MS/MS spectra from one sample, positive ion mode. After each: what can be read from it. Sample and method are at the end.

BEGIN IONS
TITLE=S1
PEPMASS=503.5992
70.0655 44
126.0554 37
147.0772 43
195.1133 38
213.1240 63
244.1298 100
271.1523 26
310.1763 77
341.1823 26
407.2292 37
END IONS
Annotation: Small ions: 70.0655 C4H8N+. Often a marker: 70.0655 (proline immonium); isomers are possible. Retention time: 2.3 min.

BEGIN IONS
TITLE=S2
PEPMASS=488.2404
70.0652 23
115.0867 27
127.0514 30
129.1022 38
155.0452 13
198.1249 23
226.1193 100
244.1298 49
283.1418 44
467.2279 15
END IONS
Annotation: Small ions: 115.0867 C5H11N2O+, 70.0652 C4H8N+. Often a marker: 70.0652 (proline immonium); isomers are possible. Retention time: 2.3 min.

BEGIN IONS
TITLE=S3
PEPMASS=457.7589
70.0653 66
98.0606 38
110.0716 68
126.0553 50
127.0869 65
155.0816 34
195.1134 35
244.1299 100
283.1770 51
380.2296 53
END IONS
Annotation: Small ions: 70.0653 C4H8N+. Often a marker: 70.0653 (proline immonium); isomers are possible. Retention time: 2.3 min.

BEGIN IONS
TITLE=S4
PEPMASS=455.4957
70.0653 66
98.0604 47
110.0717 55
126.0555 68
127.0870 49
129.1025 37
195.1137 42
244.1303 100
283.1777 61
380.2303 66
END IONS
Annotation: Small ions: 70.0653 C4H8N+. Often a marker: 70.0653 (proline immonium); isomers are possible. Retention time: 2.3 min.

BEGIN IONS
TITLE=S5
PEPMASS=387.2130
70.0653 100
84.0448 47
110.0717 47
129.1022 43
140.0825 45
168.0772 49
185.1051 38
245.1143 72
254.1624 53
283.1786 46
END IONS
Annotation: Small ions: 84.0448 C4H6NO+, 70.0653 C4H8N+. Often a marker: 84.0448 (glutamate or glutamine fragment), 70.0653 (proline immonium); isomers are possible. Tentative formulas, best first: C18H31N2O7+, score 0.12. Retention time: 2.3 min.

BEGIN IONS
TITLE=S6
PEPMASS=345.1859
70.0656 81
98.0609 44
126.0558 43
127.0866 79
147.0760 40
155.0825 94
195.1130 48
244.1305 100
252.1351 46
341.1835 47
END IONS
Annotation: Small ions: 147.0760 C5H11N2O3+, 70.0656 C4H8N+. Often a marker: 70.0656 (proline immonium); isomers are possible. Tentative formulas, best first: C16H29N2O4S+, score 0.11. Retention time: 2.3 min.

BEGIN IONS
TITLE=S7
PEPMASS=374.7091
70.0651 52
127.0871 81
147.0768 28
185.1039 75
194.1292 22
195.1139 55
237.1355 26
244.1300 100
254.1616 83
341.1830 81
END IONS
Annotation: Small ions: 70.0651 C4H8N+. Often a marker: 70.0651 (proline immonium); isomers are possible. Retention time: 2.3 min.

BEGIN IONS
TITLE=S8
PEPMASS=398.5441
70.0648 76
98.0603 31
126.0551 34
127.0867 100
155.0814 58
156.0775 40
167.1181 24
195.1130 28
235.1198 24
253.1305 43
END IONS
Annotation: Small ions: 70.0648 C4H8N+. Often a marker: 70.0648 (proline immonium); isomers are possible. Retention time: 2.4 min.

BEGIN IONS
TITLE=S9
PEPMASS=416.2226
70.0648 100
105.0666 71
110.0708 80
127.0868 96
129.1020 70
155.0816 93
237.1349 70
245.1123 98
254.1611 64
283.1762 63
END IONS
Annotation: Small ions: 70.0648 C4H8N+. Often a marker: 70.0648 (proline immonium); isomers are possible. Tentative formulas, best first: C19H34N3O5S+, score 0.12. Retention time: 2.4 min.

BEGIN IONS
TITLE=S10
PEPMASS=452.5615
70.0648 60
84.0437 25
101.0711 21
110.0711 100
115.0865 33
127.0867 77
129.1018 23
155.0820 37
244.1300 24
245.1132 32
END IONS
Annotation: Small ions: 115.0865 C5H11N2O+, 101.0711 C4H9N2O+, 70.0648 C4H8N+. Often a marker: 70.0648 (proline immonium); isomers are possible. Retention time: 2.4 min.

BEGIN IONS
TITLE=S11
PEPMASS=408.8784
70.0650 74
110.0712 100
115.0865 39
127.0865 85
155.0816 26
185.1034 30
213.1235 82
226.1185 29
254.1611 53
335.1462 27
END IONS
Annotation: Small ions: 115.0865 C5H11N2O+, 70.0650 C4H8N+. Often a marker: 70.0650 (proline immonium); isomers are possible. Retention time: 2.4 min.

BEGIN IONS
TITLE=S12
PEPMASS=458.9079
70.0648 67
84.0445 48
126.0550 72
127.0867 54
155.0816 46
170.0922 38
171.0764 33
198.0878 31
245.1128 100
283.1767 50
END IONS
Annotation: Small ions: 84.0445 C4H6NO+, 70.0648 C4H8N+. Often a marker: 84.0445 (glutamate or glutamine fragment), 70.0648 (proline immonium); isomers are possible. Retention time: 2.4 min.

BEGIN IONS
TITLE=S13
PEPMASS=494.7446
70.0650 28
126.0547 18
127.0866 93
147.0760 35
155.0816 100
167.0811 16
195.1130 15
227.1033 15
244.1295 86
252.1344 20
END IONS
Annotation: Small ions: 147.0760 C5H11N2O3+, 70.0650 C4H8N+. Often a marker: 70.0650 (proline immonium); isomers are possible. Retention time: 2.4 min.

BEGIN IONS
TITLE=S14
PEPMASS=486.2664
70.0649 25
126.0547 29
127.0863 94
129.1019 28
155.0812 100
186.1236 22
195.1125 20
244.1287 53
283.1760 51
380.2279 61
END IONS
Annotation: Small ions: 70.0649 C4H8N+. Often a marker: 70.0649 (proline immonium); isomers are possible. Retention time: 2.4 min.

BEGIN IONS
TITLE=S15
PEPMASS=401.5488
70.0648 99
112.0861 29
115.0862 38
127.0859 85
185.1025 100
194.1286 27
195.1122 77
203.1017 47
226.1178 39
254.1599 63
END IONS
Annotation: Small ions: 115.0862 C5H11N2O+, 70.0648 C4H8N+. Often a marker: 70.0648 (proline immonium); isomers are possible. Retention time: 2.4 min.

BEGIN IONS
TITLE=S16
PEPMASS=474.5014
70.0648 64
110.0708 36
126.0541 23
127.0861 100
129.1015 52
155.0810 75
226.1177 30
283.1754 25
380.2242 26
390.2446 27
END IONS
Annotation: Small ions: 70.0648 C4H8N+. Often a marker: 70.0648 (proline immonium); isomers are possible. Retention time: 2.5 min.

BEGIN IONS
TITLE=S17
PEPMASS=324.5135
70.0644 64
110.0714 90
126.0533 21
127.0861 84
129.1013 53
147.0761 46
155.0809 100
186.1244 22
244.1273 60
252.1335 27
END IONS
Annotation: Small ions: 70.0644 C4H8N+. Often a marker: 70.0644 (proline immonium); isomers are possible. Retention time: 2.5 min.

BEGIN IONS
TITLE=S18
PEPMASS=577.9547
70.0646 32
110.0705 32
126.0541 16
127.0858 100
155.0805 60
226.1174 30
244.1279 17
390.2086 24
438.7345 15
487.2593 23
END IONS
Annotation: Small ions: 70.0646 C4H8N+. Often a marker: 70.0646 (proline immonium); isomers are possible. Retention time: 2.5 min.

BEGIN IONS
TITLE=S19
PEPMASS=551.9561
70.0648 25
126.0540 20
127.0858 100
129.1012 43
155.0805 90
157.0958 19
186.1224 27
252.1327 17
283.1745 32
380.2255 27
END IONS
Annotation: Small ions: 70.0648 C4H8N+. Often a marker: 70.0648 (proline immonium); isomers are possible. Retention time: 2.5 min.

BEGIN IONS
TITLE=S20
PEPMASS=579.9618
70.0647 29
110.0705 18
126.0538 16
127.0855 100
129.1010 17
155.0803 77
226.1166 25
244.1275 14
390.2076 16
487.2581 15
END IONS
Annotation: Small ions: 70.0647 C4H8N+. Often a marker: 70.0647 (proline immonium); isomers are possible. Retention time: 2.5 min.

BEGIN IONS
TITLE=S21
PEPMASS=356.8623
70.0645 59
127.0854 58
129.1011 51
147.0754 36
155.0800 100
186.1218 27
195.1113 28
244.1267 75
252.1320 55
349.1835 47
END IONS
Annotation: Small ions: 70.0645 C4H8N+. Often a marker: 70.0645 (proline immonium); isomers are possible. Retention time: 2.5 min.

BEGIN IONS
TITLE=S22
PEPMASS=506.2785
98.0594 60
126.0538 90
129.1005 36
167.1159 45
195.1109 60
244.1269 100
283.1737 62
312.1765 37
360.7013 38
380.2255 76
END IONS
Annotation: Unknown. Retention time: 2.5 min.

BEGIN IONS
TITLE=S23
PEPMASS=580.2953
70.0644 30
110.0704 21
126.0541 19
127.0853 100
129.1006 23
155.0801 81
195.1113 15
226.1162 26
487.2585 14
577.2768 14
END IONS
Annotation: Small ions: 70.0644 C4H8N+. Often a marker: 70.0644 (proline immonium); isomers are possible. Retention time: 2.5 min.

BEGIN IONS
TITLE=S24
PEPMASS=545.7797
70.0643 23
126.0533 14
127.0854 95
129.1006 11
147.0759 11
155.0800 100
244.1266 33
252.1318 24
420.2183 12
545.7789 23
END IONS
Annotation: Small ions: 147.0759 C5H11N2O3+, 70.0643 C4H8N+. Often a marker: 70.0643 (proline immonium); isomers are possible. Retention time: 2.5 min.

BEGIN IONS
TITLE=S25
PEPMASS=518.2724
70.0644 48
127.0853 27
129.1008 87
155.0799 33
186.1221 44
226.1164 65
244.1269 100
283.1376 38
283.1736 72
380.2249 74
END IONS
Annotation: Small ions: 70.0644 C4H8N+. Often a marker: 70.0644 (proline immonium); isomers are possible. Retention time: 2.5 min.

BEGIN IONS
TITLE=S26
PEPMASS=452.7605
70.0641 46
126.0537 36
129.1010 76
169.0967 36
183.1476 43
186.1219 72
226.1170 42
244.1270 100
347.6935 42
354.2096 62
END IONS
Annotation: Small ions: 70.0641 C4H8N+. Often a marker: 70.0641 (proline immonium); isomers are possible. Retention time: 2.6 min.

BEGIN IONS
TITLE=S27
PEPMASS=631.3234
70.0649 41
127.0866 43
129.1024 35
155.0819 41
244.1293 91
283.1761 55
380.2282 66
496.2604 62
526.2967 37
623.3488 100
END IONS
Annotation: Small ions: 70.0649 C4H8N+. Often a marker: 70.0649 (proline immonium); isomers are possible. Retention time: 2.6 min.

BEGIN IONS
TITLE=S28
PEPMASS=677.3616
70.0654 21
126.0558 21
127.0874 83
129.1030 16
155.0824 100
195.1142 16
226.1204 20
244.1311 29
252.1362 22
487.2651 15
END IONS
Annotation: Small ions: 70.0654 C4H8N+. Often a marker: 70.0654 (proline immonium); isomers are possible. Retention time: 2.6 min.

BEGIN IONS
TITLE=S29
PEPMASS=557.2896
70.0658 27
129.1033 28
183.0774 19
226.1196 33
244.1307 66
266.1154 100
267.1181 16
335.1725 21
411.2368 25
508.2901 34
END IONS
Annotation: Small ions: 70.0658 C4H8N+. Often a marker: 70.0658 (proline immonium); isomers are possible. Retention time: 2.6 min.

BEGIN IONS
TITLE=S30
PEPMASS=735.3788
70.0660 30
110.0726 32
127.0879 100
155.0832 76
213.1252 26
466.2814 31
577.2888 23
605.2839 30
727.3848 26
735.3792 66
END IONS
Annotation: Small ions: 127.0879 C6H11N2O+, 70.0660 C4H8N+. Often a marker: 70.0660 (proline immonium); isomers are possible. Retention time: 2.7 min.

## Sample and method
Source: Homo sapiens
MS platform: maXis
Study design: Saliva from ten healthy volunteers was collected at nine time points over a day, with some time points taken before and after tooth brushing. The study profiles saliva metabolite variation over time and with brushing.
Material: saliva
Extract: methanol
Time: time point 4
Method: Vials
Data set: SEED - Saliva Metabolomics
